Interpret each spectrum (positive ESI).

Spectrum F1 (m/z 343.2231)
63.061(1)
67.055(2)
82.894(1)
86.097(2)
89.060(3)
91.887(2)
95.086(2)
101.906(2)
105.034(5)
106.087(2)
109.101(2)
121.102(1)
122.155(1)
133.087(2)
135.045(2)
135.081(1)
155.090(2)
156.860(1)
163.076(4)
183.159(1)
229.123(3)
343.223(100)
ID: Best ion formula, uncertain: C17H31N2O5+. This scan alone may not settle the call. Estimated probability 0.69. Retention 5.5 min.
Peaks: 67.055 C5H7+; 86.097 C5H12N+; 95.086 C7H11+; 105.034 C7H5O+; 106.087 C4H12NO2+; 109.101 C8H13+; 121.102 C9H13+; 135.045 C8H7O2+; 135.081 C9H11O+; 163.076 C10H11O2+; 229.123 C15H17O2+; 343.223 precursor

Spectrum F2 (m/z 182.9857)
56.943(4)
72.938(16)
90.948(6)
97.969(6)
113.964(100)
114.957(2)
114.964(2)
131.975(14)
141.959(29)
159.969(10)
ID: Reads as inorganic or metal-containing ion. Estimated probability 0.80. Retention 5.5 min.

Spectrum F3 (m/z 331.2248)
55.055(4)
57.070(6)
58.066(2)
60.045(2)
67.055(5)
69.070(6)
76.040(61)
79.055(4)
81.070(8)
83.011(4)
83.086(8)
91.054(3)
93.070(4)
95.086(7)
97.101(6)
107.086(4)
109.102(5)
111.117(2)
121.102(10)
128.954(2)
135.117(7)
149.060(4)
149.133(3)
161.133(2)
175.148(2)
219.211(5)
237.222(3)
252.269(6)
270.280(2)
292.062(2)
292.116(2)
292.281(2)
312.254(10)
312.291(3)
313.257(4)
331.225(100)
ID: The ion is C19H32NaO3+. Another ion of the same compound would help confirm this. Retention 5.6 min.

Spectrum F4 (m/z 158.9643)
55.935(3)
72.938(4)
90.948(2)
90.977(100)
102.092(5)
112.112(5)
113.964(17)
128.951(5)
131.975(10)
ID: Reads as inorganic or metal-containing ion. Estimated probability 0.80. Retention 5.6 min.

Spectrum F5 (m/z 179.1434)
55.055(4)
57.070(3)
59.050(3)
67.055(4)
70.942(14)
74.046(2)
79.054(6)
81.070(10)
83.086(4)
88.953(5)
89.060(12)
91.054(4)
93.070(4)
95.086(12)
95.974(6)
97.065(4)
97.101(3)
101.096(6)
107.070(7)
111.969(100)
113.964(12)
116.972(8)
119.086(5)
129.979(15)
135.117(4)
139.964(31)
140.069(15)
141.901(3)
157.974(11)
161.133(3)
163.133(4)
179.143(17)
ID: Best ion formula, uncertain: C12H19O+. Much of the strong signal is not assigned to this ion. Retention 5.6 min.

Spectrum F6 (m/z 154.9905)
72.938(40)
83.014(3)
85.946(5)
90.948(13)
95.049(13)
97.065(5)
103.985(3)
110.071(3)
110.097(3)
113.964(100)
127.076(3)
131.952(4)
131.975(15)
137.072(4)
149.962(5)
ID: Reads as inorganic or metal-containing ion. Estimated probability 0.80. Retention 5.6 min.

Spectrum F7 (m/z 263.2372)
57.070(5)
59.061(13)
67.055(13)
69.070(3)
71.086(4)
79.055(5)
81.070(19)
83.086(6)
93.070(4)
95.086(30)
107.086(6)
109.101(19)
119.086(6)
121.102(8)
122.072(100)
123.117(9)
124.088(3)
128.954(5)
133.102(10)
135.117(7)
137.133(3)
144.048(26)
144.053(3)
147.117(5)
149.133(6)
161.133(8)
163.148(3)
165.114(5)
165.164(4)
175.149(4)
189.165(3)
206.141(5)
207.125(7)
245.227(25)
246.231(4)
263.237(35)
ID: The ion is C18H31O+. Retention 5.6 min.

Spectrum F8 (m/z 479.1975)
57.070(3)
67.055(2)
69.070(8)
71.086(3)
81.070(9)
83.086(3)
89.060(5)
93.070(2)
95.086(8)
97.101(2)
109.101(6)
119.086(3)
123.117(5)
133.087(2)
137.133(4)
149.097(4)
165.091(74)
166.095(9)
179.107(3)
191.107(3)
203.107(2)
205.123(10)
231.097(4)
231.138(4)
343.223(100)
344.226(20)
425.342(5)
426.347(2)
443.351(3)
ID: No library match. Formula: undetermined. Fragments with one fitting formula: 123.117 C9H15+, 109.101 C8H13+, 95.086 C7H11+, 81.070 C6H9+, 69.070 C5H9+. Retention 5.6 min.

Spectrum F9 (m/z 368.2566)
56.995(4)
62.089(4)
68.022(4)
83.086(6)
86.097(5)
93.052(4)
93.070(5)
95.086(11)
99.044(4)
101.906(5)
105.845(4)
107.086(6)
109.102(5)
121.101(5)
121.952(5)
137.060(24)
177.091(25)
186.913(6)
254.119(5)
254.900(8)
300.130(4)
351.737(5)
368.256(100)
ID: Probably NAE 20:5, C22H35NO2, as [M+Na]+. Another ion of the same compound would help confirm this. Estimated probability 0.71. Retention 5.6 min.
Peaks: 56.995 H2NaO2+; 83.086 C6H11+; 86.097 C5H12N+; 93.070 C7H9+; 95.086 C7H11+; 99.044 C5H7O2+; 107.086 C8H11+; 109.102 C8H13+; 121.101 C9H13+; 137.060 C8H9O2+; 177.091 C11H13O2+; 368.256 precursor

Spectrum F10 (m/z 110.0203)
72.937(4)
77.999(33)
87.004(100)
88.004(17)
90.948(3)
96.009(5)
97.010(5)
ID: Reads as magnesium adduct ion (MgC2H4N3O+). This scan alone may not settle the call. Estimated probability 0.89. Retention 5.6 min.

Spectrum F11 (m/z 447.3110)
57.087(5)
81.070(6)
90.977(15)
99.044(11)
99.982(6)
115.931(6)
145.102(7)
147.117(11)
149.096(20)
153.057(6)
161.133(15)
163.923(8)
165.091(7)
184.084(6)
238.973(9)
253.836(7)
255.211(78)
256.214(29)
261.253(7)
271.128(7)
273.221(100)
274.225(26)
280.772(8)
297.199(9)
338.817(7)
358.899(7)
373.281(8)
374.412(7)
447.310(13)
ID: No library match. Formula: undetermined. Fragments with one fitting formula: 161.133 C12H17+, 149.096 C10H13O+, 147.117 C11H15+, 145.102 C11H13+, 99.044 C5H7O2+, 81.070 C6H9+. Retention 5.6 min.

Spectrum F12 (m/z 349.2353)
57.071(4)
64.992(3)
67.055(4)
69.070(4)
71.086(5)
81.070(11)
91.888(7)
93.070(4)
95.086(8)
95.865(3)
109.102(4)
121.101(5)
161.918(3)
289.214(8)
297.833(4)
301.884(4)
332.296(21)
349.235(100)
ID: Best ion formula, uncertain: C19H34NaO4+. Possibly formed in the source. Estimated probability 0.67. Retention 5.7 min.
Peaks: 57.071 C4H9+; 67.055 C5H7+; 69.070 C5H9+; 71.086 C5H11+; 81.070 C6H9+; 93.070 C7H9+; 95.086 C7H11+; 109.102 C8H13+; 121.101 C9H13+; 289.214 C17H30NaO2+ (C2H4O2 lost); 349.235 precursor

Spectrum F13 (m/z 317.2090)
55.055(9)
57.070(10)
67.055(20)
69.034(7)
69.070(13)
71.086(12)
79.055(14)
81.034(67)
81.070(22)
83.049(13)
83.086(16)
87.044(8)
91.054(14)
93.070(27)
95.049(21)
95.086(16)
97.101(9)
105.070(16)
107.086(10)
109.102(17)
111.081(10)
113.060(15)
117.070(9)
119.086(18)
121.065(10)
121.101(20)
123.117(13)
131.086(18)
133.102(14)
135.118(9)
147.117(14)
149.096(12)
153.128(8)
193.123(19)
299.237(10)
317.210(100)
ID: Ion C18H30NaO3+, likely [M+Na]+ of C18H30O3; structure open. Estimated probability 0.86. Retention 5.7 min.
Peaks: 55.055 C4H7+; 57.070 C4H9+; 67.055 C5H7+; 69.034 C4H5O+; 69.070 C5H9+; 71.086 C5H11+; 79.055 C6H7+; 81.034 C5H5O+; 81.070 C6H9+; 83.049 C5H7O+; 83.086 C6H11+; 87.044 C4H7O2+; 91.054 C7H7+; 93.070 C7H9+; 95.049 C6H7O+; 95.086 C7H11+; 97.101 C7H13+; 105.070 C8H9+; 107.086 C8H11+; 109.102 C8H13+; 111.081 C7H11O+; 113.060 C6H9O2+; 117.070 C9H9+; 119.086 C9H11+; 121.065 C8H9O+; 121.101 C9H13+; 123.117 C9H15+; 131.086 C10H11+; 133.102 C10H13+; 135.118 C10H15+; 147.117 C11H15+; 149.096 C10H13O+; 153.128 C10H17O+; 193.123 C12H17O2+; 317.210 precursor

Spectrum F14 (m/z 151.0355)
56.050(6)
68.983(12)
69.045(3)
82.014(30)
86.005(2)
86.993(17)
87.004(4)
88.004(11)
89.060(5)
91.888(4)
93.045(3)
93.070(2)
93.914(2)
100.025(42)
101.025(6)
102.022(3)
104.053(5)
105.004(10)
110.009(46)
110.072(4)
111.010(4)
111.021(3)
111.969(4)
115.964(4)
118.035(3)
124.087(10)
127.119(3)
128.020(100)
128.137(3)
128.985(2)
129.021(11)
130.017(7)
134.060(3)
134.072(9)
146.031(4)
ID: Reads as magnesium adduct ion (MgC5H7N2O2+). Estimated probability 0.79. Retention 5.7 min.

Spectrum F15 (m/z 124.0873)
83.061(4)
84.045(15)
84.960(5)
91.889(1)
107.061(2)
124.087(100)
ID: Best ion formula, uncertain: C6H10N3+. Retention 5.7 min.

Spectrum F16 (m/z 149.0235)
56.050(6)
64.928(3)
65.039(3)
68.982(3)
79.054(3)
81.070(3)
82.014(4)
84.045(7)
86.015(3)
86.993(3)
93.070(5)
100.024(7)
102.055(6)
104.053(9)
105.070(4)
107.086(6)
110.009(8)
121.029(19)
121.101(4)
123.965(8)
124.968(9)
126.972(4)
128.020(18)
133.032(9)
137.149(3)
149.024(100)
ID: The ion is C8H5O3+. This scan alone may not settle the call. Retention 5.7 min.

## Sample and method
Species: Homo sapiens
Instrument: Q Exactive
Study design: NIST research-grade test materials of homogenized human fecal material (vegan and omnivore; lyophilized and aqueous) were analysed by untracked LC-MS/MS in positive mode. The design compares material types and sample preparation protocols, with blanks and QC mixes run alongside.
Sample metadata: treatment: omnivore diet; extract: methanol-water (1:1); material form: aqueous; material: feces; method: Q Exactive, C18 reverse phase, positive mode
Project: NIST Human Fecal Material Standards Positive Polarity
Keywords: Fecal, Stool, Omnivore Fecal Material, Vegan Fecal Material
